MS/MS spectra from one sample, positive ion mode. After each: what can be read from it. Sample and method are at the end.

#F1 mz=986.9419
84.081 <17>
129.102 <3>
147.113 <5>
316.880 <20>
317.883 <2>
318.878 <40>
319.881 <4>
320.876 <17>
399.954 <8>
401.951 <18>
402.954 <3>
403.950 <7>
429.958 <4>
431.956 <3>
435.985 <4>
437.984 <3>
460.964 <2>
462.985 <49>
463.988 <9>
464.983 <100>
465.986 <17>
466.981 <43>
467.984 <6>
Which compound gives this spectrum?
Small ions: 147.113 C6H15N2O2+, 84.081 C5H10N+. Commonly read as 84.081 (lysine or pipecolate immonium), though other structures fit. No confident formula. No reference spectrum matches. It comes off at 6.5 min.

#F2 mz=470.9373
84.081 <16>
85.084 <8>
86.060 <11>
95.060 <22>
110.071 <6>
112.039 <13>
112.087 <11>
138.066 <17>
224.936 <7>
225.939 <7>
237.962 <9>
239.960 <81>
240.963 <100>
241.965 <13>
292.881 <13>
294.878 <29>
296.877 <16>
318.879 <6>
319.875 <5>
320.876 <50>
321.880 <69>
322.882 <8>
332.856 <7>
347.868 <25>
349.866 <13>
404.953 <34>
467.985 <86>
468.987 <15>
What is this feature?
Reads as inorganic or metal-containing ion. It comes off at 6.5 min.

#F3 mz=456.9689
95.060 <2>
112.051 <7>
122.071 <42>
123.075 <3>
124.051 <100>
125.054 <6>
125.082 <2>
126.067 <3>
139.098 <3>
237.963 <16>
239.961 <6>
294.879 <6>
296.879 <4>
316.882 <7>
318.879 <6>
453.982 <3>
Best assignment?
Small ions: 124.051 C5H6N3O+, 122.071 C6H8N3+. No confident formula. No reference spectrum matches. It comes off at 6.7 min.

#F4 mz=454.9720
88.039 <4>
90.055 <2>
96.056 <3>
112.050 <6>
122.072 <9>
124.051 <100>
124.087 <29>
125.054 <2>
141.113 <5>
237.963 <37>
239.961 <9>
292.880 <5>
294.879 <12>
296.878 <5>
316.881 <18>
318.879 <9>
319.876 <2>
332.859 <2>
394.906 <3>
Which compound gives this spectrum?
Small ions: 124.087 C6H10N3+, 124.051 C5H6N3O+, 112.050 C4H6N3O+. No confident formula. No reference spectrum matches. It comes off at 6.8 min.

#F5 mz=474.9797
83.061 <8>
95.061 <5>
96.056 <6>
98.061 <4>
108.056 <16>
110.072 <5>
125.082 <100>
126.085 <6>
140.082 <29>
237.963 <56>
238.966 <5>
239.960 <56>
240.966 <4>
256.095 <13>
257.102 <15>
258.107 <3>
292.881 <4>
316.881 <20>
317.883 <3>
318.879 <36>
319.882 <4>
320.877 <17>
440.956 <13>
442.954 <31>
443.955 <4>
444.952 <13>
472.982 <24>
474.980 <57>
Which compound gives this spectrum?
Neutral losses: CH4O to 442.954. Small ions: 140.082 C6H10N3O+, 125.082 C5H9N4+, 108.056 C5H6N3+, 95.061 C5H7N2+, 83.061 C4H7N2+. No confident formula. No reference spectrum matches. It comes off at 6.9 min.

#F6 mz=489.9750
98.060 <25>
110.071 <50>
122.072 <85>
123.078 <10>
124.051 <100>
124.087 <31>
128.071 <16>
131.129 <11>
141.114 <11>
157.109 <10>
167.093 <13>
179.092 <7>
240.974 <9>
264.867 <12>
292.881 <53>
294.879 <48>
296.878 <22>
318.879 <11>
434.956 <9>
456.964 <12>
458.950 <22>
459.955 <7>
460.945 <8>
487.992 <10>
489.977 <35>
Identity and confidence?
Small ions: 157.109 C6H13N4O+, 131.129 C5H15N4+, 128.071 C6H10NO2+, 124.087 C6H10N3+, 124.051 C5H6N3O+, 122.072 C6H8N3+, 110.071 C5H8N3+. Commonly read as 110.071 (histidine immonium), though other structures fit. No confident formula. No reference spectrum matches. It comes off at 6.9 min.

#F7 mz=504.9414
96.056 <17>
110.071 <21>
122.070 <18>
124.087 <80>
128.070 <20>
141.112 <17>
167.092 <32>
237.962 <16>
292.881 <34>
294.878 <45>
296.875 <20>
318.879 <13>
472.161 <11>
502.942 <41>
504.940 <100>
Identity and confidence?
Small ions: 124.087 C6H10N3+, 110.071 C5H8N3+, 96.056 C4H6N3+. Commonly read as 110.071 (histidine immonium), though other structures fit. No confident formula. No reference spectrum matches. It comes off at 7.2 min.

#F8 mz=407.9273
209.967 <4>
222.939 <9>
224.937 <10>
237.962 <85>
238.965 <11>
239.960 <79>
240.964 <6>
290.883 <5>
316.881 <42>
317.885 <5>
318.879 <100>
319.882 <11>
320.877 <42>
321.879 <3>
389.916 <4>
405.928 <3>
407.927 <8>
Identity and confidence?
Reads as inorganic or metal-containing ion. It comes off at 7.3 min.

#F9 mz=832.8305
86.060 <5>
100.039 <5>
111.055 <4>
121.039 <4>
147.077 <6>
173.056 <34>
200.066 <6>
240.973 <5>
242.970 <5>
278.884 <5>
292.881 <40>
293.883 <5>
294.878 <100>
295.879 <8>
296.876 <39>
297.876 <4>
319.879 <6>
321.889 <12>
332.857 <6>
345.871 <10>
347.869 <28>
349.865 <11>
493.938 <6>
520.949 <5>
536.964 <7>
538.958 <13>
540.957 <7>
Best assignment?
Small ions: 173.056 C6H9N2O4+, 147.077 C5H11N2O3+, 86.060 C4H8NO+. No confident formula. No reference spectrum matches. It comes off at 7.7 min.

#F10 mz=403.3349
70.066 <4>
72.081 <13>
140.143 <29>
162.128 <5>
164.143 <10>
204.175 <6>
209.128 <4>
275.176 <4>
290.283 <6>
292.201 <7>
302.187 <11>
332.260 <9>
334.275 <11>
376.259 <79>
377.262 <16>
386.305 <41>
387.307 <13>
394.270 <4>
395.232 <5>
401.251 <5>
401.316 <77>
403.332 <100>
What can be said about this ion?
Small ions: 164.143 C11H18N+, 162.128 C11H16N+, 140.143 C9H18N+, 72.081 C4H10N+, 70.066 C4H8N+. No confident formula. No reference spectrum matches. It comes off at 8.2 min.

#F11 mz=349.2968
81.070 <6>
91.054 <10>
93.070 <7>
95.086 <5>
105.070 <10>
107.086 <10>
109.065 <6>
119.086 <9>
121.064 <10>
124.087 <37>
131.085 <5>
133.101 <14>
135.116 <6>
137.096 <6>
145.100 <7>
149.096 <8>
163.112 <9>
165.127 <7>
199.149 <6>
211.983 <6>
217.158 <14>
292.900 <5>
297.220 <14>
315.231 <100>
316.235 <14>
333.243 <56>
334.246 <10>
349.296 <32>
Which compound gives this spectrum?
Small ions: 135.116 C10H15+, 133.101 C10H13+, 131.085 C10H11+, 124.087 C6H10N3+, 119.086 C9H11+, 107.086 C8H11+, 105.070 C8H9+, 93.070 C7H9+, 91.054 C7H7+, 81.070 C6H9+. No confident formula. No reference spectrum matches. It comes off at 8.4 min.

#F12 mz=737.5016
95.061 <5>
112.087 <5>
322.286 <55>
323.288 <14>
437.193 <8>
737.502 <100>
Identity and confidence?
Small ions: 112.087 C5H10N3+, 95.061 C5H7N2+. No confident formula. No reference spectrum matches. It comes off at 8.7 min.

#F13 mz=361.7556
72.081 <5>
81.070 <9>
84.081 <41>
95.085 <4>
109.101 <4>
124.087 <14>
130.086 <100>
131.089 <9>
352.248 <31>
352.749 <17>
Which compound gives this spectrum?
Small ions: 124.087 C6H10N3+, 84.081 C5H10N+, 81.070 C6H9+, 72.081 C4H10N+. Commonly read as 84.081 (lysine or pipecolate immonium), though other structures fit. No confident formula. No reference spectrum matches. It comes off at 8.9 min.

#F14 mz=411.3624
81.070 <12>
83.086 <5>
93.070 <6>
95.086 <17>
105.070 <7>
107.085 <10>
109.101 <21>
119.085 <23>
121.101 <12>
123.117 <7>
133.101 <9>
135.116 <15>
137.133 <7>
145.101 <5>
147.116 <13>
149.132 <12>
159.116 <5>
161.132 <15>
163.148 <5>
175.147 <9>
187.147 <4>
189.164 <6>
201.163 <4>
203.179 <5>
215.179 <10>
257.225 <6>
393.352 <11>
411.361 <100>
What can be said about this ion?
Ion C29H47O+, likely [M+H]+ of C29H46O; structure open. Likely class: Steroids and steroid derivatives. It comes off at 9.4 min.
Peak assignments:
  m/z 411.361 precursor
  m/z 393.352 C29H45+ (loss of H2O)
  m/z 203.179 C15H23+
  m/z 201.163 C15H21+
  m/z 189.164 C14H21+
  m/z 163.148 C12H19+
  m/z 161.132 C12H17+
  m/z 159.116 C12H15+
  m/z 149.132 C11H17+
  m/z 145.101 C11H13+
  m/z 137.133 C10H17+
  m/z 135.116 C10H15+
  m/z 133.101 C10H13+
  m/z 123.117 C9H15+
  m/z 121.101 C9H13+
  m/z 119.085 C9H11+
  m/z 109.101 C8H13+
  m/z 107.085 C8H11+
  m/z 105.070 C8H9+
  m/z 95.086 C7H11+
  m/z 93.070 C7H9+
  m/z 83.086 C6H11+
  m/z 81.070 C6H9+

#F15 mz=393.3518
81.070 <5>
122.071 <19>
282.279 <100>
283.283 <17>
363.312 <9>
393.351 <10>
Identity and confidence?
Small ions: 122.071 C6H8N3+, 81.070 C6H9+. No confident formula. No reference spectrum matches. It comes off at 9.5 min.

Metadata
Sample origin: Verongula (sponge)
Study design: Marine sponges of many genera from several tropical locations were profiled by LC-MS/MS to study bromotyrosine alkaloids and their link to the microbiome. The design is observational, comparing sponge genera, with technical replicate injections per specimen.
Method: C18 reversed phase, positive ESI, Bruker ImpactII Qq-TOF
Material: frozen sponge tissue
Extract: dichloromethane-methanol (1:1)
Data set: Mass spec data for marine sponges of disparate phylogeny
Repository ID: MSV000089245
